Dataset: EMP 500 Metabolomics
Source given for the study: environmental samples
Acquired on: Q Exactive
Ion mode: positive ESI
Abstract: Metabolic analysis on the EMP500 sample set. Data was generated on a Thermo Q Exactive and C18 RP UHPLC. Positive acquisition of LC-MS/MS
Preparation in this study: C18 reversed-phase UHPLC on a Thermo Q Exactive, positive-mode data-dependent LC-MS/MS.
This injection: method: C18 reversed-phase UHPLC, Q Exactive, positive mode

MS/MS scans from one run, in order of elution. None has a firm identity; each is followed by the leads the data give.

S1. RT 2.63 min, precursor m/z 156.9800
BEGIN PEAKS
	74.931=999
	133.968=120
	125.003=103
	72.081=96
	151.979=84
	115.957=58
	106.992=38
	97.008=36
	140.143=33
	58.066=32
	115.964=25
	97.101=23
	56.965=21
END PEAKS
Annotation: Likely inorganic or metal-containing ion. Confidence 0.80.

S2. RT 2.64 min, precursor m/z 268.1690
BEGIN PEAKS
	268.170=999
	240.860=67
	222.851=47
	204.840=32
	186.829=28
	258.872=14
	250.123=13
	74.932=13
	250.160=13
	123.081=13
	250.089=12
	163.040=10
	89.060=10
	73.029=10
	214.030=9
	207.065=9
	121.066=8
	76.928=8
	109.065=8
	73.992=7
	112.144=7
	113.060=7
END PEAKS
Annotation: Best ion formula, uncertain: C18H22NO+. This scan alone may not settle the call.

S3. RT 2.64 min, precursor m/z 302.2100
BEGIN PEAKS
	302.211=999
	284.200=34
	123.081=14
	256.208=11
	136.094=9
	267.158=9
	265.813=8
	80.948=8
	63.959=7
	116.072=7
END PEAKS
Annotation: Mass differences fit H2O to 284.200. Tentative formulas, best first: C19H28NO2+, score 0.79. The first would be C19H27NO2 as [M+H]+. If C19H28NO2+: fragments: 284.200 C19H26NO+, 256.208 C18H26N+, 123.081 C8H11O+.

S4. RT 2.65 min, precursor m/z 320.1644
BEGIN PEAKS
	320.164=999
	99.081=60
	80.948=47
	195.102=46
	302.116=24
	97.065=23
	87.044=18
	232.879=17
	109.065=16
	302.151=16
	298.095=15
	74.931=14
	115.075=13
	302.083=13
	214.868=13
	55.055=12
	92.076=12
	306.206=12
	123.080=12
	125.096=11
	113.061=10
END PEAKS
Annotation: Low-mass fragments fit 87.044 C4H7O2+, 55.055 C4H7+.

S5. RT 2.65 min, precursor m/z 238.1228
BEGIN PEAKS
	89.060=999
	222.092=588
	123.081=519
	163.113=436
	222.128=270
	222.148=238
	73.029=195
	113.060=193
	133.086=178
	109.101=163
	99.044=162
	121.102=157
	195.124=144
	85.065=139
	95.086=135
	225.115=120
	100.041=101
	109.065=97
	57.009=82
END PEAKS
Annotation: Best ion formula, uncertain: C16H16NO+. Another ion of the same compound would help confirm this.

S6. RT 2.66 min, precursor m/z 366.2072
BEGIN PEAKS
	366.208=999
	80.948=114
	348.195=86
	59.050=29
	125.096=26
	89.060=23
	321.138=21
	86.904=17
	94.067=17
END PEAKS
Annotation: Low-mass fragments fit 89.060 C4H9O2+, 59.050 C3H7O+. Commonly read as 89.060 (polyethylene glycol unit), though other structures fit.

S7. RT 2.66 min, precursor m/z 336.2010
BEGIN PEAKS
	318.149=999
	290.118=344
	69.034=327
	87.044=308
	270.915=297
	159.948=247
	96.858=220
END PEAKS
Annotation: Low-mass fragments fit 87.044 C4H7O2+, 69.034 C4H5O+.

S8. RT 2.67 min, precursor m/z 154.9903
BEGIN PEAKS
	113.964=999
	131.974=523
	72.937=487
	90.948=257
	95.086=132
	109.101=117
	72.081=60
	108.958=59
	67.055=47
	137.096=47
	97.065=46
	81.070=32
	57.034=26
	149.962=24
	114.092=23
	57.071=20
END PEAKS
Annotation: Likely inorganic or metal-containing ion. Confidence 0.80.

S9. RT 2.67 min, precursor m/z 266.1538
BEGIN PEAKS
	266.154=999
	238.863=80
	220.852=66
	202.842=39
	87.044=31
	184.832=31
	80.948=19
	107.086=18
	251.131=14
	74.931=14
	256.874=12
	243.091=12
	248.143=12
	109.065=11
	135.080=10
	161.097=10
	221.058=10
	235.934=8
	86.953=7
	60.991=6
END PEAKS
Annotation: Best ion formula, uncertain: C18H20NO+. This scan alone may not settle the call.

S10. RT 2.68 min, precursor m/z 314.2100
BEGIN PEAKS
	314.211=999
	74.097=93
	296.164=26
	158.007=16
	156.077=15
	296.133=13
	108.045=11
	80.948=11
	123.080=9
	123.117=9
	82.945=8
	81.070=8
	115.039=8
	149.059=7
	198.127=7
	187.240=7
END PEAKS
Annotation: Best ion formula, uncertain: C20H28NO2+. This scan alone may not settle the call. Confidence 0.87.
Chance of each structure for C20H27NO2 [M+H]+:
- Oxilorphan, Oc1ccc2c(c1)C13CCCCC1(O)C(C2)N(CC1CC1)CC3 0.15
- not listed 0.85
Fragment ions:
- 314.211 = C20H28NO2+ (precursor)
- 149.059 = C9H9O2+ (loss of C11H19N)
- 123.117 = C9H15+ (loss of C11H13NO2)
- 123.080 = C8H11O+ (loss of C12H17NO)
- 108.045 = C6H6NO+
- 81.070 = C6H9+
- 74.097 = C4H12N+

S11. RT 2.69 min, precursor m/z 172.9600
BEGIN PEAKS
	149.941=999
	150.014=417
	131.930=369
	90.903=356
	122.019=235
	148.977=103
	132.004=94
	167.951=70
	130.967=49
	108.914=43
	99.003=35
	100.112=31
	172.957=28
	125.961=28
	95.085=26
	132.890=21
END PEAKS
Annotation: Likely inorganic or metal-containing ion. Confidence 0.80.

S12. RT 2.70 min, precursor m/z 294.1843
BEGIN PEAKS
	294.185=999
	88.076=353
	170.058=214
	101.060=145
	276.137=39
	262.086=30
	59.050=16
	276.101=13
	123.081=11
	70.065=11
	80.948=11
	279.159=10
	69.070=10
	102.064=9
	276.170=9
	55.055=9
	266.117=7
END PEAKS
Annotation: Best ion formula, uncertain: C20H24NO+. This scan alone may not settle the call.

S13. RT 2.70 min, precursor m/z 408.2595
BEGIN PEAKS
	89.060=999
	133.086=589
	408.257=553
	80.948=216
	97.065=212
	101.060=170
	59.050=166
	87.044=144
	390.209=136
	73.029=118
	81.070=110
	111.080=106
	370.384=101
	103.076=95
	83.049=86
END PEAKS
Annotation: Best ion formula, uncertain: C19H38NO8+. Confidence 0.73.
Fragment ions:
- 408.257 = C19H38NO8+ (precursor)
- 133.086 = C6H13O3+
- 111.080 = C7H11O+
- 103.076 = C5H11O2+
- 101.060 = C5H9O2+
- 97.065 = C6H9O+
- 89.060 = C4H9O2+
- 87.044 = C4H7O2+
- 83.049 = C5H7O+
- 81.070 = C6H9+
- 73.029 = C3H5O2+
- 59.050 = C3H7O+

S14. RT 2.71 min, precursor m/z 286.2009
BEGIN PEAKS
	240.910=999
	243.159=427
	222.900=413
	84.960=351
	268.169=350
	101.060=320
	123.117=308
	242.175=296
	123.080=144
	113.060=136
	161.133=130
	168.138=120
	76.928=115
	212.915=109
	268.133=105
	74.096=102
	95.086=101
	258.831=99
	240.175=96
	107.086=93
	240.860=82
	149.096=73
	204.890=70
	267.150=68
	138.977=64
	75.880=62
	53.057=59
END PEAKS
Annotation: Best ion formula, uncertain: C15H28NO4+. This scan alone may not settle the call.

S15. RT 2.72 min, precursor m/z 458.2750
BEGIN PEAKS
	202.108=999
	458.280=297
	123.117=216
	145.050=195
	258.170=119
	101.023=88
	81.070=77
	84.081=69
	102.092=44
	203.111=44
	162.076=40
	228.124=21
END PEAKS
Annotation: Tentative formulas, best first: C23H40NO8+, score 0.56. If C23H40NO8+: peaks explained: 258.170 C13H24NO4+, 202.108 C9H16NO4+, 162.076 C6H12NO4+, 145.050 C6H9O4+, 123.117 C9H15+, 101.023 C4H5O3+, 81.070 C6H9+.

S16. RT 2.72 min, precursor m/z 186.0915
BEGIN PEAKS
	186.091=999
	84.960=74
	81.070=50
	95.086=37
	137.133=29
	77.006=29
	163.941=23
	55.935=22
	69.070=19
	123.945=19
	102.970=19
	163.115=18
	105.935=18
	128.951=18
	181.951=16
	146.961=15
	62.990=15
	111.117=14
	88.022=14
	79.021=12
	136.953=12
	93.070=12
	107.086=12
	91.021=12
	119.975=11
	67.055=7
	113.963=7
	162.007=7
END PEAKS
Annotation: Best ion formula, uncertain: C12H12NO+. Possibly formed in the source.

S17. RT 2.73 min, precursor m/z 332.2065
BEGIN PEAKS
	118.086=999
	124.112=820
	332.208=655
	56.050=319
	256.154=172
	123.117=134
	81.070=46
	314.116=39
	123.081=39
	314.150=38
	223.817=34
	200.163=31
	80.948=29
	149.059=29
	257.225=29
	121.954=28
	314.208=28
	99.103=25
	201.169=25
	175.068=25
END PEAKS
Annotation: C16H30NO6+; most likely C16H29NO6 as [M+H]+. No structure assigned. Confidence 0.83.
Fragment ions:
- 332.208 = C16H30NO6+ (precursor)
- 256.154 = C13H22NO4+ (loss of C3H8O2)
- 124.112 = C8H14N+
- 123.117 = C9H15+
- 118.086 = C5H12NO2+
- 81.070 = C6H9+
- 56.050 = C3H6N+

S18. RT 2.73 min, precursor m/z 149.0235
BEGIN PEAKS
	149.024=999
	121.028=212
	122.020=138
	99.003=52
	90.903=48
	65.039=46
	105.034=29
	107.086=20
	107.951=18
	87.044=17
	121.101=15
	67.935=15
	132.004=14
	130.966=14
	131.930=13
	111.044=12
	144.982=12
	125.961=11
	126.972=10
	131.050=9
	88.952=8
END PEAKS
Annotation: The ion is C8H5O3+. This scan alone may not settle the call. Confidence 0.97.
Fragment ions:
- 149.024 = C8H5O3+ (precursor)
- 121.028 = C7H5O2+ (loss of CO)
- 105.034 = C7H5O+ (loss of CO2)
- 65.039 = C5H5+ (loss of C3O3)

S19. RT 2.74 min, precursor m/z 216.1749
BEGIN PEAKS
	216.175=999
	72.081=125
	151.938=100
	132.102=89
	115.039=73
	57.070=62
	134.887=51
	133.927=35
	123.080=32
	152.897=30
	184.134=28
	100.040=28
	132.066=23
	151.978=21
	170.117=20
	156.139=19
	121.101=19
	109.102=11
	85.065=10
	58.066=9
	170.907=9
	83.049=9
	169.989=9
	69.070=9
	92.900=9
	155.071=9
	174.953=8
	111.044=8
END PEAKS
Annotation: Best ion formula, uncertain: C15H22N+.
